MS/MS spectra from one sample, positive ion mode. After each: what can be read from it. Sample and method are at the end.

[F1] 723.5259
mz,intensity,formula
89.059,4,
133.087,6,
307.267,4,
309.278,100,C20H37O2+
310.282,18,
311.286,4,
401.305,6,
721.453,5,
What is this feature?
Tentative composition C38H75O12+. This ion alone may not settle the call. tR 8.4 min.

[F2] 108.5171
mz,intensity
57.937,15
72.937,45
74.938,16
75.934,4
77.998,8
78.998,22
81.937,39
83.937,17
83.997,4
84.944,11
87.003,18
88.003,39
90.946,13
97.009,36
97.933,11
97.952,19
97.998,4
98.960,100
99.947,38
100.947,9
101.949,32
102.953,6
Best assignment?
Likely inorganic or metal-containing ion. tR 12.3 min.

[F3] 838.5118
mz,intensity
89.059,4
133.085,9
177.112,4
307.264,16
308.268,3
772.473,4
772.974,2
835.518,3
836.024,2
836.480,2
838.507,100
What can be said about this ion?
Small ions: 133.085 C6H13O3+, 89.059 C4H9O2+. tR 7.5 min.

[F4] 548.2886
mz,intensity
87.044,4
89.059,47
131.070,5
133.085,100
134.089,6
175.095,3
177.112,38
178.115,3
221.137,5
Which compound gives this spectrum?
Tentative formulas, best first: C26H46NO9S+ 0.83. Assuming C26H46NO9S+: fragment formulas: 221.137 C10H21O5+, 177.112 C8H17O4+, 133.085 C6H13O3+, 131.070 C6H11O3+, 89.059 C4H9O2+. tR 3.5 min.

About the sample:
Source given for the study: Marine Sediment
MS platform: impact
Material: marine reef sediment
Extract: 50% methanol
Method: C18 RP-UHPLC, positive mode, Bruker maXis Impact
Project: SEED Sediment Samples Dec 2018
Repository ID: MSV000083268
